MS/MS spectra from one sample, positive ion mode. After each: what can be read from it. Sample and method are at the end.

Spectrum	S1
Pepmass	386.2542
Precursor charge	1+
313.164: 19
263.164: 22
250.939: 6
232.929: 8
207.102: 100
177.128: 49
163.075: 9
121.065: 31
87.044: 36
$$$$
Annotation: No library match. Formula: undetermined. By mass alone: 121.065 C8H9O+, 87.044 C4H7O2+. RT = 13.3 min

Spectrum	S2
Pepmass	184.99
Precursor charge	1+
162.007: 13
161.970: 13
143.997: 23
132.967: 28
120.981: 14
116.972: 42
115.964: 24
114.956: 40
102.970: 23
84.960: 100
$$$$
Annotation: Reads as inorganic or metal-containing ion. RT = 14.2 min

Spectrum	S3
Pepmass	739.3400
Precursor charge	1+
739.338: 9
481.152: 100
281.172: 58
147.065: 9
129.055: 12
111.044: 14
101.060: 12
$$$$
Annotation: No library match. Formula: undetermined. By mass alone: 147.065 C6H11O4+, 129.055 C6H9O3+, 111.044 C6H7O2+, 101.060 C5H9O2+. RT = 12.5 min

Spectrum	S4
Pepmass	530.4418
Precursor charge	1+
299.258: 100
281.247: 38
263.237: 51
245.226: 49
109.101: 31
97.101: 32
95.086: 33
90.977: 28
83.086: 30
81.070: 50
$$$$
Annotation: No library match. Formula: undetermined. By mass alone: 109.101 C8H13+, 97.101 C7H13+, 95.086 C7H11+, 83.086 C6H11+, 81.070 C6H9+. RT = 12.7 min

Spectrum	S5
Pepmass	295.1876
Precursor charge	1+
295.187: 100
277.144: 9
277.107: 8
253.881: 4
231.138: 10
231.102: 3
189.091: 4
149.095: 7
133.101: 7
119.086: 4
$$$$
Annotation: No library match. Formula: undetermined. RT = 14.3 min

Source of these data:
Source given for the study: environmental samples
Instrument: Q Exactive
Extract: solid-phase extraction (PPL)
Setting: coral reef, Moorea
Material: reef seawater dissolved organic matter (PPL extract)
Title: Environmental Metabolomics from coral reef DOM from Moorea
